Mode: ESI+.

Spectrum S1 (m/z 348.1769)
86.0970	100	C5H12N+
203.1026	47	C8H15N2O4+
231.0975	37	C9H15N2O5+
229.1183	30	C10H17N2O4+
201.1234	30	C9H17N2O3+
74.0607	28	C3H8NO+
187.1441	27	C9H19N2O2+
72.0815	20	C4H10N+
140.0706	19	C7H10NO2+
217.0819	19	C8H13N2O5+
183.1128	18	C9H15N2O2+
168.0655	13	C8H10NO3+
120.0658	12	C4H10NO3+
235.0926	11	C8H15N2O6+
118.0865	11	C5H12NO2+
102.0553	11	C4H8NO2+
101.0714	11	C4H9N2O+
185.0921	10	C8H13N2O3+
-> Ion C14H26N3O7+, likely [M+H]+ of C14H25N3O7; structure open. Estimated probability 0.99. Elutes at 30 s.
Chance of each structure for C14H25N3O7 [M+H]+: Thr-Glu-Val, CC(C)C(NC(=O)C(CCC(=O)O)NC(=O)C(N)C(C)O)C(=O)O (0.16) | Ile-Asp-Thr, CCC(C)C(N)C(=O)NC(CC(=O)O)C(=O)NC(C(=O)O)C(C)O (0.03) | not listed (0.81)

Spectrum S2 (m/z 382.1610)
217.0820	100	C8H13N2O5+
189.0871	93	C7H13N2O4+
171.0765	79	C7H11N2O3+
166.0864	69	C9H12NO2+
120.0811	67	C8H10N+
74.0607	50	C3H8NO+
129.0661	42	C5H9N2O2+
110.0717	20	C5H8N3+
281.1134	19	C13H17N2O5+
156.0768	18	C6H10N3O2+
145.0973	17	C6H13N2O2+
126.0552	15	C6H8NO2+
154.0499	15	C7H8NO3+
84.0450	13	C4H6NO+
101.0714	13	C4H9N2O+
86.0971	12	C5H12N+
173.0558	10	C6H9N2O4+
223.1551	9
-> [M+H]+ of C17H23N3O7; a weak lead is Asp-Thr-Phe, CC(O)C(NC(=O)C(N)CC(=O)O)C(=O)NC(Cc1ccccc1)C(=O)O or something close to it. Likely class: Polypeptides. Estimated probability 0.52. Elutes at 73 s.
Chance of each structure for C17H23N3O7 [M+H]+: Thr-Asp-Phe, CC(O)C(N)C(=O)NC(CC(=O)O)C(=O)NC(Cc1ccccc1)C(=O)O (0.13) | Asp-Thr-Phe, CC(O)C(NC(=O)C(N)CC(=O)O)C(=O)NC(Cc1ccccc1)C(=O)O (0.05) | not listed (0.82)

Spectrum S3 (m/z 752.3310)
102.0555	100	C4H8NO2+
86.0971	67	C5H12N+
199.0714	53	C8H11N2O4+
157.0610	50	C6H9N2O3+
286.1034	40	C11H16N3O6+
173.1286	40	C8H17N2O2+
217.0822	34	C8H13N2O5+
84.0450	34	C4H6NO+
241.0818	30	C10H13N2O5+
60.0452	29	C2H6NO+
259.0926	28	C10H15N2O6+
175.0715	27	C6H11N2O4+
129.0661	24	C5H9N2O2+
328.1144	24	C13H18N3O7+
147.0766	24	C5H11N2O3+
346.1245	23
310.1043	20
201.1241	17	C9H17N2O3+
-> Ion formula probably C29H50N7O16+. Estimated probability 0.62. Elutes at 55 s.

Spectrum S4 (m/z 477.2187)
203.1029	100	C8H15N2O4+
231.0977	80	C9H15N2O5+
86.0971	63	C5H12N+
74.0607	43	C3H8NO+
132.1021	42	C6H14NO2+
247.1293	39	C10H19N2O5+
84.0450	36	C4H6NO+
219.1339	35	C9H19N2O4+
140.0706	33	C7H10NO2+
201.1233	31	C9H17N2O3+
102.0554	31	C4H8NO2+
168.0657	28	C8H10NO3+
346.1240	27	C13H20N3O8+
173.1284	21	C8H17N2O2+
60.0452	18	C2H6NO+
185.0922	17	C8H13N2O3+
101.0714	16	C4H9N2O+
217.0828	14	C8H13N2O5+
-> Ion C19H33N4O10+, likely [M+H]+ of C19H32N4O10; structure open. Estimated probability 0.78. Elutes at 59 s.

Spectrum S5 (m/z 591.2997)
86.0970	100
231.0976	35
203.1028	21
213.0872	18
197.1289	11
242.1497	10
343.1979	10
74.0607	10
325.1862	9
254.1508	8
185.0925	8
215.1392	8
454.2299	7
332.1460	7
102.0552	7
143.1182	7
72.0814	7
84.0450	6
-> Low-mass fragments fit 143.1182 C7H15N2O+, 102.0552 C4H8NO2+, 86.0970 C5H12N+, 84.0450 C4H6NO+, 74.0607 C3H8NO+, 72.0814 C4H10N+. Tentative formulas, best first: C24H43N6O11+, score 0.28. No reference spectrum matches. Elutes at 65 s.

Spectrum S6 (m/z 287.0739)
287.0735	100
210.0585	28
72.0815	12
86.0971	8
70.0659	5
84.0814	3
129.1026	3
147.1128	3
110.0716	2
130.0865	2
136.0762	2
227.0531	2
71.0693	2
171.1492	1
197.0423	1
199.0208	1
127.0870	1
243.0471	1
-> Low-mass fragments fit 136.0762 C8H10NO+, 110.0716 C5H8N3+, 86.0971 C5H12N+, 84.0814 C5H10N+, 72.0815 C4H10N+, 70.0659 C4H8N+. Formula: undetermined. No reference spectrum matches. Elutes at 59 s.

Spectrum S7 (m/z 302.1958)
102.0917	100	C5H12NO+
302.1961	59	C15H28NO5+ precursor
123.1170	27	C9H15+
86.0970	13	C5H12N+
72.0815	8	C4H10N+
185.1649	7
81.0705	6	C6H9+
62.0608	6	C2H8NO+
84.0814	4	C5H10N+
128.1071	3
213.1598	3
-> Ion C15H28NO5+, likely [M+H]+ of C15H27NO5; structure open. Estimated probability 0.71. Elutes at 41 s.
Chance of each structure for C15H27NO5 [M+H]+: CC1(C)CC(OC(=O)CCC(=O)O)CC(C)(C)N1CCO (0.18) | CCON1C(C)(C)CC(OC(=O)CCC(=O)O)CC1(C)C (0.05) | not listed (0.77)

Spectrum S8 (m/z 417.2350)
86.0971	100	C5H12N+
72.0816	56	C4H10N+
70.0659	38	C4H8N+
143.1181	36	C7H15N2O+
247.1293	32	C10H19N2O5+
171.1130	28	C8H15N2O2+
201.0872	21	C8H13N2O4+
217.1186	20	C9H17N2O4+
217.1539	14
173.0923	14	C7H13N2O3+
229.1554	11	C11H21N2O3+
102.0554	8	C4H8NO2+
173.1285	7	C8H17N2O2+
284.1968	5	C14H26N3O3+
185.1655	4	C10H21N2O+
84.0451	4	C4H6NO+
185.1290	4	C9H17N2O2+
233.1136	4
-> Ion C18H33N4O7+, likely [M+H]+ of C18H32N4O7; structure open. Estimated probability 0.90. Elutes at 67 s.

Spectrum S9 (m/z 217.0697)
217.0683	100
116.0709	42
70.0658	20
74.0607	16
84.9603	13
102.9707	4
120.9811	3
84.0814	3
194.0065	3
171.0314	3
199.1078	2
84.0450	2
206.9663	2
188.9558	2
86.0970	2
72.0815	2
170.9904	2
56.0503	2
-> Low-mass fragments fit 74.0607 C3H8NO+, 70.0658 C4H8N+. Formula: undetermined. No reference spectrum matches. Elutes at 19 s.

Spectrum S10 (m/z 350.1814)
350.1814	100	C15H28NO8+ precursor
70.0659	19	C4H8N+
86.0971	15	C5H12N+
290.1597	9	C13H24NO6+ (C2H4O2 lost)
203.1029	9
304.1757	9	C14H26NO6+ (CH2O2 lost)
72.0815	8	C4H10N+
120.0814	5	C8H10N+
148.1336	4	C7H18NO2+
190.1442	4	C9H20NO3+
110.0715	3
111.0446	3	C6H7O2+
156.0768	3
157.1339	3
232.1545	3	C11H22NO4+
245.1285	2
129.1026	2
84.0449	2	C4H6NO+
-> Ion formula probably C15H28NO8+. Estimated probability 0.86. Elutes at 66 s.

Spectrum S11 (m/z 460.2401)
86.0971	100	C5H12N+
72.0815	35	C4H10N+
201.0873	23	C8H13N2O4+
173.0923	17	C7H13N2O3+
102.0555	14	C4H8NO2+
84.0450	12	C4H6NO+
171.1129	11	C8H15N2O2+
242.1499	11	C11H20N3O3+
133.0608	11	C4H9N2O3+
101.0715	11	C4H9N2O+
173.1285	11	C8H17N2O2+
201.1231	10	C9H17N2O3+
143.1180	10	C7H15N2O+
215.1029	10	C9H15N2O4+
118.0866	9	C5H12NO2+
216.0977	9	C8H14N3O4+
258.1079	9	C10H16N3O5+
129.1024	9	C6H13N2O+
-> Ion C19H34N5O8+, likely [M+H]+ of C19H33N5O8; structure open. Estimated probability 0.83. Elutes at 57 s.

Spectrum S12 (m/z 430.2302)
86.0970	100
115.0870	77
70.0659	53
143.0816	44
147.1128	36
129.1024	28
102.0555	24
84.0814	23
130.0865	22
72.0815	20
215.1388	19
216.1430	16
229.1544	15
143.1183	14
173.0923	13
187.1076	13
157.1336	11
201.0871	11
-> Low-mass fragments fit 173.0923 C7H13N2O3+, 157.1336 C8H17N2O+, 147.1128 C6H15N2O2+, 143.1183 C7H15N2O+, 143.0816 C6H11N2O2+, 130.0865 C6H12NO2+, 129.1024 C6H13N2O+, 115.0870 C5H11N2O+, 102.0555 C4H8NO2+, 86.0970 C5H12N+, 84.0814 C5H10N+, 72.0815 C4H10N+, 70.0659 C4H8N+. Tentative formulas, best first: C18H32N5O7+, score 0.17. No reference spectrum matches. Elutes at 71 s.

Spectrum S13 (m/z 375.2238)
86.0970	100	C5H12N+
147.1129	93	C6H15N2O2+
72.0815	79	C4H10N+
375.2258	70	C16H31N4O6+ precursor
129.1024	66	C6H13N2O+
84.0814	64	C5H10N+
130.0864	61	C6H12NO2+
201.1235	61	C9H17N2O3+
147.0765	51	C5H11N2O3+
130.0501	28	C5H8NO3+
229.1184	22	C10H17N2O4+
215.1392	21	C10H19N2O3+
133.0609	21	C4H9N2O3+
102.0554	17	C4H8NO2+
84.0450	16	C4H6NO+
70.0659	15	C4H8N+
262.1399	15	C10H20N3O5+
183.1130	13	C9H15N2O2+
-> Ion C16H31N4O6+, likely [M+H]+ of C16H30N4O6; structure open. Likely class: Polypeptides. Estimated probability 0.89. Elutes at 24 s.
Chance of each structure for C16H30N4O6 [M+H]+: aspartylleucyllysine, CC(C)CC(NC(=O)C(N)CC(=O)O)C(=O)NC(CCCCN)C(=O)O (0.27) | aspartylisoleucyllysine, CCC(C)C(NC(=O)C(N)CC(=O)O)C(=O)NC(CCCCN)C(=O)O (0.06) | leucylaspartyllysine, CC(C)CC(N)C(=O)NC(CC(=O)O)C(=O)NC(CCCCN)C(=O)O (0.04) | not listed (0.63)

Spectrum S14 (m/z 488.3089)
488.3098	100	C22H42N5O7+ precursor
260.1971	73	C12H26N3O3+
147.1129	71	C6H15N2O2+
129.1025	67	C6H13N2O+
72.0815	60	C4H10N+
86.0971	60	C5H12N+
229.1184	58	C10H17N2O4+
201.1236	51	C9H17N2O3+
70.0659	46	C4H8N+
130.0866	44	C6H12NO2+
84.0814	41	C5H10N+
244.1657	22	C11H22N3O3+
215.1392	13	C10H19N2O3+
102.0555	10	C4H8NO2+
242.1861	10	C12H24N3O2+
175.1196	9	C6H15N4O2+
371.2291	8	C17H31N4O5+
101.1078	8	C5H13N2+
-> Ion C22H42N5O7+, likely [M+H]+ of C22H41N5O7; structure open. Likely class: Polypeptides. Estimated probability 0.86. Elutes at 40 s.
Chance of each structure for C22H41N5O7 [M+H]+: CC(C)CC(NC(=O)C(N)CCC(=O)O)C(=O)NC(C(=O)NC(CCCCN)C(=O)O)C(C)C (in silico) (0.05) | CCC(C)C(NC(=O)C(N)CCC(=O)O)C(=O)NC(C(=O)NC(CCCCN)C(=O)O)C(C)C (in silico) (0.03) | CC(C)CC(N)C(=O)NC(CCC(=O)O)C(=O)NC(C(=O)NC(CCCCN)C(=O)O)C(C)C (in silico) (0.03) | not listed (0.89)

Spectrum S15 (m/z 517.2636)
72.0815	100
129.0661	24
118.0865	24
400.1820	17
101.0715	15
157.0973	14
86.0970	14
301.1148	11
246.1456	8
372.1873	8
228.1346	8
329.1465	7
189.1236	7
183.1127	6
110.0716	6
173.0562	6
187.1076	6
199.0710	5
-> Low-mass fragments fit 173.0562 C6H9N2O4+, 157.0973 C7H13N2O2+, 129.0661 C5H9N2O2+, 118.0865 C5H12NO2+, 110.0716 C5H8N3+, 101.0715 C4H9N2O+, 86.0970 C5H12N+, 72.0815 C4H10N+. Formula: undetermined. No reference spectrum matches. Elutes at 68 s.

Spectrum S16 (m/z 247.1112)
116.0709	100	C5H10NO2+
104.0533	73	C4H10NS+
56.0503	25	C3H6N+
247.1106	17	C10H19N2O3S+ precursor
70.0658	15	C4H8N+
199.1078	8	C9H15N2O3+ (CH4S lost)
86.0970	8	C5H12N+
61.0114	7	C2H5S+
201.1234	3
132.1021	3
182.0813	3
72.0815	3
88.0399	2
-> Likely Methionylproline, CSCCC(N)C(=O)N1CCCC1C(=O)O or a close isomer (C10H18N2O3S, [M+H]+). Likely class: Carboxylic acids and derivatives. Estimated probability 0.76. Elutes at 34 s.
Chance of each structure for C10H18N2O3S [M+H]+: Methionylproline, CSCCC(N)C(=O)N1CCCC1C(=O)O (0.76) | not listed (0.24)

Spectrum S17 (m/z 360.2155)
86.0970	100	C5H12N+
199.1806	37	C11H23N2O+
102.0918	26	C5H12NO+
227.1755	16	C12H23N2O2+
247.1288	9	C10H19N2O5+
123.1171	6	C9H15+
185.0922	2
-> Ion C16H30N3O6+, likely [M+H]+ of C16H29N3O6; structure open. Estimated probability 0.98. Elutes at 61 s.
Chance of each structure for C16H29N3O6 [M+H]+: Ile-Ile-Asp, CCC(C)C(N)C(=O)NC(C(=O)NC(CC(=O)O)C(=O)O)C(C)CC (0.11) | Ile-Leu-Asp, CCC(C)C(N)C(=O)NC(CC(C)C)C(=O)NC(CC(=O)O)C(=O)O (0.09) | Leu-Ile-Asp, CCC(C)C(NC(=O)C(N)CC(C)C)C(=O)NC(CC(=O)O)C(=O)O (0.08) | Leu-Leu-Asp, CC(C)CC(N)C(=O)NC(CC(C)C)C(=O)NC(CC(=O)O)C(=O)O (0.06) | not listed (0.66)

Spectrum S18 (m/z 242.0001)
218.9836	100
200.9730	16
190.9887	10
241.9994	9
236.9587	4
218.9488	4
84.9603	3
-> Reads as inorganic or metal-containing ion. Estimated probability 0.80. Elutes at 16 s.

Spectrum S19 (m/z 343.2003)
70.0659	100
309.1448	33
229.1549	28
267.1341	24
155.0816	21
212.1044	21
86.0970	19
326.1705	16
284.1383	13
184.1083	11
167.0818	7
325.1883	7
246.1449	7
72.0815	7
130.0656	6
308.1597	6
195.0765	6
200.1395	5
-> Low-mass fragments fit 167.0818 C8H11N2O2+, 155.0816 C7H11N2O2+, 130.0656 C9H8N+, 86.0970 C5H12N+, 72.0815 C4H10N+, 70.0659 C4H8N+. Formula: undetermined. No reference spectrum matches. Elutes at 66 s.

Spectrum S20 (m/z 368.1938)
166.0864	100	C9H12NO2+
368.1923	86	C16H26N5O5+ precursor
110.0717	45	C5H8N3+
271.1403	35	C11H19N4O4+ (C5H7NO lost)
120.0810	33	C8H10N+
70.0659	29	C4H8N+
157.0610	25	C6H9N2O3+
203.0664	19	C7H11N2O5+
209.1399	17	C10H17N4O+
175.0716	16	C6H11N2O4+
237.1349	15	C11H17N4O2+
72.0815	13	C4H10N+
60.0452	12	C2H6NO+
351.1662	12	C16H23N4O5+ (NH3 lost)
86.0971	10	C5H12N+
115.0505	9	C4H7N2O2+
251.1503	7	C12H19N4O2+
114.0551	7	C5H8NO2+
-> Ion formula probably C16H26N5O5+. Estimated probability 0.54. Elutes at 60 s.

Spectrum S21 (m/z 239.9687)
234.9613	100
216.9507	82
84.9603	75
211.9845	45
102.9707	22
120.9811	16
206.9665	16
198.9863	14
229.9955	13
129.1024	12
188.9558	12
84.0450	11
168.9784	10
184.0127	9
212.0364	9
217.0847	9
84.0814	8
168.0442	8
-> Reads as inorganic or metal-containing ion. Estimated probability 0.80. Elutes at 18 s.

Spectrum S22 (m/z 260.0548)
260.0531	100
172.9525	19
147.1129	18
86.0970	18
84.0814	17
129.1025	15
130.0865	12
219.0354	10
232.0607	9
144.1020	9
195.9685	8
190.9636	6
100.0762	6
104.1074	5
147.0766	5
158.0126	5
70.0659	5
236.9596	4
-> Losses from the precursor: CO to 232.0607. Low-mass fragments fit 104.1074 C5H14NO+, 100.0762 C5H10NO+, 70.0659 C4H8N+. Formula: undetermined. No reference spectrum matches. Elutes at 19 s.

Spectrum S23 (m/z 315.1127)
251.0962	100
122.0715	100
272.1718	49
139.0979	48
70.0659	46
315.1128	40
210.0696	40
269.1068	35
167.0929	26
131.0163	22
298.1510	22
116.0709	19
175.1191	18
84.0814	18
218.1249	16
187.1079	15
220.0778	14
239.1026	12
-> Losses from the precursor: CH2O2 to 269.1068, CH2O2 + H2O to 251.0962. Low-mass fragments fit 167.0929 C7H11N4O+, 139.0979 C6H11N4+, 122.0715 C6H8N3+, 116.0709 C5H10NO2+, 84.0814 C5H10N+, 70.0659 C4H8N+. Formula: undetermined. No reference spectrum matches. Elutes at 25 s.

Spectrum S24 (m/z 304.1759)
304.1770	100	C15H22N5O2+ precursor
245.1287	89	C14H17N2O2+ (CH5N3 lost)
217.1337	25	C13H17N2O+ (C2H5N3O lost)
145.0973	23	C6H13N2O2+
173.0923	19
86.0971	17	C5H12N+
287.1506	15	C15H19N4O2+ (NH3 lost)
100.0762	10	C5H10NO+
132.1022	10	C6H14NO2+
74.0608	10	C3H8NO+
120.0811	8	C8H10N+
98.0605	8	C5H8NO+
70.0659	6	C4H8N+
244.1444	5	C14H18N3O+ (CH4N2O lost)
200.1074	4	C13H14NO+
127.0868	4	C6H11N2O+
233.1496	4
72.0815	3
-> Ion formula probably C15H22N5O2+. Estimated probability 0.71. Elutes at 48 s.

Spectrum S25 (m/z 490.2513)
86.0971	100	C5H12N+
217.0821	47	C8H13N2O5+
189.0872	24	C7H13N2O4+
72.0815	20	C4H10N+
330.1664	17	C14H24N3O6+
101.0715	16	C4H9N2O+
185.1288	13	C9H17N2O2+
74.0608	11	C3H8NO+
242.1495	10	C11H20N3O3+
70.0659	10	C4H8N+
84.0450	10	C4H6NO+
243.1342	9	C11H19N2O4+
173.0923	9	C7H13N2O3+
203.1022	9	C8H15N2O4+
157.1337	8	C8H17N2O+
260.1604	7	C11H22N3O4+
171.0764	7	C7H11N2O3+
309.7402	6
-> Ion formula probably C20H36N5O9+. Estimated probability 0.54. Elutes at 64 s.

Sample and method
Source: Mus musculus
Acquired on: Q Exactive
Preparation in this study: Fecal extracts and synthetic bile acid standards analysed by LC-MS/MS on a Q Exactive; some samples spiked with standards at 0.3 uM.
This injection: material: feces; treatment: no spike-in; genotype: ApoE knockout
Study: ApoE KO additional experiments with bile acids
Keywords: Fecal, Mice, Bile acids
MassIVE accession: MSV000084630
